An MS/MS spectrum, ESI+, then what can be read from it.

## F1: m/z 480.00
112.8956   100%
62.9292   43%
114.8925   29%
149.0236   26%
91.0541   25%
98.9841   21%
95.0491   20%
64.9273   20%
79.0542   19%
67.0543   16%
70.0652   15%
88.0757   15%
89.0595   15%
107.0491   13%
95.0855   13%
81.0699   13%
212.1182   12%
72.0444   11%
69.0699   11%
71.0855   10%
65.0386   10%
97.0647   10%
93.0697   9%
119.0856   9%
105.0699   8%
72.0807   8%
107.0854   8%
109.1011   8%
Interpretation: Reads as inorganic or metal-containing ion. This scan alone may not settle the call. Estimated probability 0.78. tR 1454 s.

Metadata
Run details: method: pre-defined method, reversed-phase LC-HRMS; run type: blank
